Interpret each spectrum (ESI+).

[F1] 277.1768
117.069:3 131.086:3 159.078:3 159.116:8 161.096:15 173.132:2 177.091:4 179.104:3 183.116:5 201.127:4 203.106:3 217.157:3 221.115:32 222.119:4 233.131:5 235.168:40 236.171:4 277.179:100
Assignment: Likely formula C17H24O3 ([M+H]+, ion C17H25O3+). It comes off at 3.6 min.
Structure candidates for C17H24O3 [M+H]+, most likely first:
(2,6-ditert-butyl-4-formylphenyl) acetate, CC(=O)Oc1c(C(C)(C)C)cc(C=O)cc1C(C)(C)C, p=8%
1-(3,5-ditert-butyl-4-hydroxyphenyl)propane-1,2-dione, CC(=O)C(=O)c1cc(C(C)(C)C)c(O)c(C(C)(C)C)c1, p=6%
other, p=86%
Fragment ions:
277.179 C17H25O3+ (precursor)
235.168 C15H23O2+
221.115 C13H17O3+
217.157 C15H21O+
203.106 C13H15O2+
201.127 C14H17O+
183.116 C14H15+
179.104 C11H15O2+
177.091 C11H13O2+
173.132 C13H17+
161.096 C11H13O+
159.116 C12H15+
159.078 C11H11O+
131.086 C10H11+
117.069 C9H9+

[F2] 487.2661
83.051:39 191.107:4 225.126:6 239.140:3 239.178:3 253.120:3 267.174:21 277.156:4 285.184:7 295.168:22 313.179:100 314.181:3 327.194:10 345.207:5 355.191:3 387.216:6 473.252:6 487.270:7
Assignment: Low-mass fragments fit 83.051 C5H7O+. Ranked ion formulas (unconfirmed): C28H39O7+ (score 0.16, explains 94%). It comes off at 3.9 min.

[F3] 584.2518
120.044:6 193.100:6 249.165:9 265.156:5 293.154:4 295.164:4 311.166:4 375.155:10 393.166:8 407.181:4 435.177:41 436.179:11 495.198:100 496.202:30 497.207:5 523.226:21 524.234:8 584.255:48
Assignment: Ranked ion formulas (unconfirmed): C24H42NO15+ (score 0.17, explains 97%); C31H38NO10+ (score 0.09, explains 100%). It comes off at 3.8 min.

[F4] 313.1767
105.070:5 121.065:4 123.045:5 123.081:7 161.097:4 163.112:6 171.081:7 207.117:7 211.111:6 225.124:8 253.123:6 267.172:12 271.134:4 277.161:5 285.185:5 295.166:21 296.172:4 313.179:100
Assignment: Ion formula probably C20H25O3+. A better scan would help confirm this. It comes off at 4.0 min.
Fragment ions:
313.179 C20H25O3+ (precursor)
295.166 C20H23O2+
285.185 C19H25O2+
277.161 C20H21O+
271.134 C17H19O3+
267.172 C19H23O+
253.123 C17H17O2+
211.111 C15H15O+
207.117 C16H15+
171.081 C12H11O+
163.112 C11H15O+
161.097 C11H13O+
123.081 C8H11O+
123.045 C7H7O2+
121.065 C8H9O+
105.070 C8H9+

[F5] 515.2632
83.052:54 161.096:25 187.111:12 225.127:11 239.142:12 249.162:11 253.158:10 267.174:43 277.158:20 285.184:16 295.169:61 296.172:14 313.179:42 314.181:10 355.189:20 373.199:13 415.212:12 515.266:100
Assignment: Ion formula probably C29H39O8+. Likely class: Prenol lipids. It comes off at 3.9 min.
Fragment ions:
515.266 C29H39O8+ (precursor)
415.212 C24H31O6+
373.199 C22H29O5+
355.189 C22H27O4+
313.179 C20H25O3+
295.169 C20H23O2+
285.184 C19H25O2+
277.158 C20H21O+
267.174 C19H23O+
253.158 C18H21O+
249.162 C19H21+
239.142 C17H19O+
225.127 C16H17O+
187.111 C13H15O+
161.096 C11H13O+

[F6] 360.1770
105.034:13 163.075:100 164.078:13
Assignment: Tentatively Di(propylene glycol) dibenzoate, CC(COCC(C)OC(=O)c1ccccc1)OC(=O)c1ccccc1 (C20H22O5, [M+NH4]+). Likely class: Benzene and substituted derivatives. It comes off at 3.8 min.
Structure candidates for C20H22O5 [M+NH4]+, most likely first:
Di(propylene glycol) dibenzoate, CC(COCC(C)OC(=O)c1ccccc1)OC(=O)c1ccccc1, p=63%
2-(2-benzoyloxypropoxy)propyl benzoate, CC(COC(=O)c1ccccc1)OCC(C)OC(=O)c1ccccc1, p=14%
2-(1-benzoyloxypropan-2-yloxy)propyl benzoate, CC(COC(=O)c1ccccc1)OC(C)COC(=O)c1ccccc1, p=6%
3-(3-benzoyloxypropoxy)propyl benzoate, O=C(OCCCOCCCOC(=O)c1ccccc1)c1ccccc1, p=4%
other, p=13%
Fragment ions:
163.075 C10H11O2+
105.034 C7H5O+

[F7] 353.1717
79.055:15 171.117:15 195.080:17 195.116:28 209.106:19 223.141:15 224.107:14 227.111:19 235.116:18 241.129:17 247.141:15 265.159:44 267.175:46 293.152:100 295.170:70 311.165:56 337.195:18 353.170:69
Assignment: Ion formula probably C22H25O4+. May be an in-source fragment. It comes off at 4.0 min.
Fragment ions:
353.170 C22H25O4+ (precursor)
311.165 C20H23O3+
295.170 C20H23O2+
293.152 C20H21O2+
267.175 C19H23O+
265.159 C19H21O+
195.116 C15H15+
195.080 C14H11O+
171.117 C13H15+
79.055 C6H7+

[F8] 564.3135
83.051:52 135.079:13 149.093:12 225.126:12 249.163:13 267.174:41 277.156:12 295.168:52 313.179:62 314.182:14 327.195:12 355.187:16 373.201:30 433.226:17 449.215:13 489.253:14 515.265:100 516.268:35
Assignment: Likely formula C30H42O9 ([M+NH4]+, ion C30H46NO9+). Likely class: Prenol lipids. It comes off at 3.8 min.
Structure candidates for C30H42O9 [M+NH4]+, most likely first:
CC=C(C)C(=O)OC1C(C)=CC23OC2(CC(C)C3OC(C)=O)C(=O)C(C)C(OC(C)=O)C2C(C1OC)C2(C)C, p=15%
CC=C(C)C(=O)OC1C(C)C(=O)C23CC(C)C(OC(C)=O)C2(C=C(C)C(OC(C)=O)C(OC)C2C1C2(C)C)O3 (in silico), p=4%
other, p=81%
Fragment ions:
515.265 C29H39O8+
449.215 C24H33O8+
373.201 C22H29O5+
355.187 C22H27O4+
327.195 C21H27O3+
313.179 C20H25O3+
295.168 C20H23O2+
277.156 C20H21O+
267.174 C19H23O+
249.163 C19H21+
225.126 C16H17O+
135.079 C9H11O+

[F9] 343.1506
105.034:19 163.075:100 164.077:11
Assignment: Tentatively Di(propylene glycol) dibenzoate, CC(COCC(C)OC(=O)c1ccccc1)OC(=O)c1ccccc1 (C20H22O5, [M+H]+). Likely class: Benzene and substituted derivatives. It comes off at 3.9 min.
Structure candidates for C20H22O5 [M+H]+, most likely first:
Di(propylene glycol) dibenzoate, CC(COCC(C)OC(=O)c1ccccc1)OC(=O)c1ccccc1, p=61%
2-(2-benzoyloxypropoxy)propyl benzoate, CC(COC(=O)c1ccccc1)OCC(C)OC(=O)c1ccccc1, p=11%
3-(3-benzoyloxypropoxy)propyl benzoate, O=C(OCCCOCCCOC(=O)c1ccccc1)c1ccccc1, p=10%
2-(1-benzoyloxypropan-2-yloxy)propyl benzoate, CC(COC(=O)c1ccccc1)OC(C)COC(=O)c1ccccc1, p=9%
other, p=9%
Fragment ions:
163.075 C10H11O2+
105.034 C7H5O+

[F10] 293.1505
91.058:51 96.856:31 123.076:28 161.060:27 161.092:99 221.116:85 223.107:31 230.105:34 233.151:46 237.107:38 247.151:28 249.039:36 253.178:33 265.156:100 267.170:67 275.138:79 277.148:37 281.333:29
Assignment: Neutral losses: H2O to 275.138, CO to 265.156. Ranked ion formulas (unconfirmed): C15H21N2O4+ (score 0.31, explains 54%). It comes off at 4.0 min.

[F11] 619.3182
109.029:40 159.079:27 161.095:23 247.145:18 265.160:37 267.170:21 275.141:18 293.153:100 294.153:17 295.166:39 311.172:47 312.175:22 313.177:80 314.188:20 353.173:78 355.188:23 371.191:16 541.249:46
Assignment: Ion formula probably C32H47N2O10+. Another ion of the same compound would help confirm this. It comes off at 3.7 min.
Fragment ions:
541.249 C29H37N2O8+
314.188 C23H24N+
294.153 C12H24NO7+
293.153 C20H21O2+
267.170 C14H23N2O3+
265.160 C19H21O+
161.095 C11H13O+
159.079 C11H11O+
109.029 C6H5O2+

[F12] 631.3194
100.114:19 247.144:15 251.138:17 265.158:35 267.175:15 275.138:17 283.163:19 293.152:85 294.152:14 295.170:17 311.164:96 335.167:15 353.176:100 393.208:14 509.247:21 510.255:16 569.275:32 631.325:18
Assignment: Ion formula probably C33H47N2O10+. Another ion of the same compound would help confirm this. It comes off at 3.9 min.
Fragment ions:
631.325 C33H47N2O10+ (precursor)
569.275 C32H41O9+
311.164 C20H23O3+
295.170 C20H23O2+
294.152 C12H24NO7+
283.163 C14H23N2O4+
275.138 C15H19N2O3+
267.175 C19H23O+
265.158 C19H21O+
251.138 C13H19N2O3+
247.144 C14H19N2O2+

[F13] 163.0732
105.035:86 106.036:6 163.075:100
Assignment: Ion formula C10H11O2+; adduct and structure open. A better scan would help confirm this. It comes off at 3.7 min.
Structure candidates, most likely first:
Allyl benzoate, C=CCOC(=O)c1ccccc1 as [M+H]+, p=30%
Benzoylacetone, CC(=O)CC(=O)c1ccccc1 as [M+H]+, p=9%
3-hydroxypropyl benzoate, O=C(OCCCO)c1ccccc1 as [M+H-H2O]+, p=5%
other, p=56%
Fragment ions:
163.075 C10H11O2+ (precursor)
105.035 C7H5O+

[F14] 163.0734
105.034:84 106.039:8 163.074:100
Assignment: Ion formula probably C10H11O2+. A better scan would help confirm this. It comes off at 3.7 min.
Structure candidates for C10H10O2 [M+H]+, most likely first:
Benzoylacetone, CC(=O)CC(=O)c1ccccc1, p=35%
Allyl benzoate, C=CCOC(=O)c1ccccc1, p=7%
other, p=58%
Fragment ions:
163.074 C10H11O2+ (precursor)
105.034 C7H5O+

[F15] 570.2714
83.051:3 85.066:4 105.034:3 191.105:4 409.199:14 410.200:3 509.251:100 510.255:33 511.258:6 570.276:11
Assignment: Likely formula C31H36O9 ([M+NH4]+, ion C31H40NO9+). A better scan would help confirm this. It comes off at 4.0 min.
Fragment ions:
509.251 C30H37O7+
409.199 C25H29O5+
191.105 C12H15O2+

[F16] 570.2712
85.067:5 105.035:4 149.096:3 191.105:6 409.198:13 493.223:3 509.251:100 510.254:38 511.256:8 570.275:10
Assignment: Likely formula C31H36O9 ([M+NH4]+, ion C31H40NO9+). A better scan would help confirm this. It comes off at 4.0 min.
Fragment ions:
570.275 C31H40NO9+ (precursor)
509.251 C30H37O7+
409.198 C25H29O5+
191.105 C12H15O2+
105.035 C7H5O+
85.067 C5H9O+

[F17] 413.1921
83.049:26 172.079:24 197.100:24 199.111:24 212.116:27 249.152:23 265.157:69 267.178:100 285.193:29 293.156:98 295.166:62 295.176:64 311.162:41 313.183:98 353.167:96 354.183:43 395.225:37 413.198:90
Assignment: Neutral losses: C2H4O2 to 353.167. It comes off at 4.1 min.

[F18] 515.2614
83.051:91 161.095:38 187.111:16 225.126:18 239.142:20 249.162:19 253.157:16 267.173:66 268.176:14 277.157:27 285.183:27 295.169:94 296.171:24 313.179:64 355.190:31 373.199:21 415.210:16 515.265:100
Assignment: Ion formula probably C29H39O8+. Likely class: Prenol lipids. It comes off at 3.9 min.
Fragment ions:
515.265 C29H39O8+ (precursor)
415.210 C24H31O6+
373.199 C22H29O5+
355.190 C22H27O4+
313.179 C20H25O3+
295.169 C20H23O2+
285.183 C19H25O2+
277.157 C20H21O+
267.173 C19H23O+
253.157 C18H21O+
249.162 C19H21+
239.142 C17H19O+
225.126 C16H17O+
187.111 C13H15O+
161.095 C11H13O+

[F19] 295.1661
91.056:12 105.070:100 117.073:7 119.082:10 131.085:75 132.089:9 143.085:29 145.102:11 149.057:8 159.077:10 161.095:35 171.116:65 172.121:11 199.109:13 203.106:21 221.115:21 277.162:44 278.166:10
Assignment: Likely formula C20H22O2 ([M+H]+, ion C20H23O2+). It comes off at 3.8 min.
Fragment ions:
203.106 C13H15O2+
199.109 C14H15O+
171.116 C13H15+
161.095 C11H13O+
145.102 C11H13+
143.085 C11H11+
131.085 C10H11+
105.070 C8H9+
91.056 C7H7+

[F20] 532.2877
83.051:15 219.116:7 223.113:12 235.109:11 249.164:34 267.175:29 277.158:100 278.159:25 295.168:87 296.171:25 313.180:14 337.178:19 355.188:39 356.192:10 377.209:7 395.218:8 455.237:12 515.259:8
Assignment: Likely formula C29H38O8 ([M+NH4]+, ion C29H42NO8+). Likely class: Prenol lipids. It comes off at 3.8 min.
Fragment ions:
515.259 C29H39O8+
455.237 C27H35O6+
395.218 C25H31O4+
355.188 C22H27O4+
337.178 C22H25O3+
313.180 C20H25O3+
295.168 C20H23O2+
277.158 C20H21O+
267.175 C19H23O+
249.164 C19H21+
235.109 C17H15O+
223.113 C16H15O+
219.116 C17H15+
83.051 C5H7O+

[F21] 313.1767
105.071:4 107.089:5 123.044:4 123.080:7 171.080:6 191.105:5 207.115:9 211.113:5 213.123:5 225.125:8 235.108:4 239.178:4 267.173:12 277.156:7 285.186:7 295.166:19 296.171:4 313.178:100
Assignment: Ion formula probably C20H25O3+. A better scan would help confirm this. It comes off at 4.0 min.
Fragment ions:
313.178 C20H25O3+ (precursor)
295.166 C20H23O2+
285.186 C19H25O2+
277.156 C20H21O+
267.173 C19H23O+
239.178 C18H23+
225.125 C16H17O+
211.113 C15H15O+
207.115 C16H15+
191.105 C12H15O2+
171.080 C12H11O+
123.080 C8H11O+
123.044 C7H7O2+
105.071 C8H9+

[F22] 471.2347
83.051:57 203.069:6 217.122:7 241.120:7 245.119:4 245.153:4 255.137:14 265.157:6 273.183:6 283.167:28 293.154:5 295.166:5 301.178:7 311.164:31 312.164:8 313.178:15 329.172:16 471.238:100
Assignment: Ion formula probably C27H35O7+. It comes off at 3.9 min.
Fragment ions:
471.238 C27H35O7+ (precursor)
329.172 C20H25O4+
313.178 C20H25O3+
311.164 C20H23O3+
301.178 C19H25O3+
295.166 C20H23O2+
293.154 C20H21O2+
283.167 C19H23O2+
273.183 C18H25O2+
265.157 C19H21O+
255.137 C17H19O2+
245.153 C16H21O2+
245.119 C15H17O3+
241.120 C16H17O2+
217.122 C14H17O2+
203.069 C12H11O3+

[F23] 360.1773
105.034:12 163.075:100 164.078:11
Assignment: Tentatively Di(propylene glycol) dibenzoate, CC(COCC(C)OC(=O)c1ccccc1)OC(=O)c1ccccc1 (C20H22O5, [M+NH4]+). Likely class: Benzene and substituted derivatives. It comes off at 3.9 min.
Structure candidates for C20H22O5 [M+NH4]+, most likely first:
Di(propylene glycol) dibenzoate, CC(COCC(C)OC(=O)c1ccccc1)OC(=O)c1ccccc1, p=63%
2-(2-benzoyloxypropoxy)propyl benzoate, CC(COC(=O)c1ccccc1)OCC(C)OC(=O)c1ccccc1, p=14%
2-(1-benzoyloxypropan-2-yloxy)propyl benzoate, CC(COC(=O)c1ccccc1)OC(C)COC(=O)c1ccccc1, p=6%
3-(3-benzoyloxypropoxy)propyl benzoate, O=C(OCCCOCCCOC(=O)c1ccccc1)c1ccccc1, p=4%
other, p=13%
Fragment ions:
163.075 C10H11O2+
105.034 C7H5O+

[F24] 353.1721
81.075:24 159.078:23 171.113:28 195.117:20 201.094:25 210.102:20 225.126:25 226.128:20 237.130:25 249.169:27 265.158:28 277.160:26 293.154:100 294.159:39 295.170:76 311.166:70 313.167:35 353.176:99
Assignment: Ion formula probably C22H25O4+. May be an in-source fragment. It comes off at 4.0 min.
Fragment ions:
353.176 C22H25O4+ (precursor)
311.166 C20H23O3+
295.170 C20H23O2+
293.154 C20H21O2+
277.160 C20H21O+
265.158 C19H21O+
237.130 C17H17O+
225.126 C16H17O+
195.117 C15H15+

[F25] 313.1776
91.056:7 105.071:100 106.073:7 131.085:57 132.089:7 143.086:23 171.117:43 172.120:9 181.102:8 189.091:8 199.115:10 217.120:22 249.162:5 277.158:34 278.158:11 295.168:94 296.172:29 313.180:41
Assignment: Ion formula probably C20H25O3+. A better scan would help confirm this. It comes off at 3.8 min.
Fragment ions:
313.180 C20H25O3+ (precursor)
295.168 C20H23O2+
277.158 C20H21O+
249.162 C19H21+
217.120 C14H17O2+
189.091 C12H13O2+
181.102 C14H13+
171.117 C13H15+
143.086 C11H11+
131.085 C10H11+
105.071 C8H9+
91.056 C7H7+

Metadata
Source given for the study: eudicotyledons
Acquired on: Maxis II q-TOF
Preparation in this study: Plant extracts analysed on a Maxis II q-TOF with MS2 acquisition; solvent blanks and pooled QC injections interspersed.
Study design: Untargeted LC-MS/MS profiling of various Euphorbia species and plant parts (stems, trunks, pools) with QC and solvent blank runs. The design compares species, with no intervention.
Data set: Various plant parts
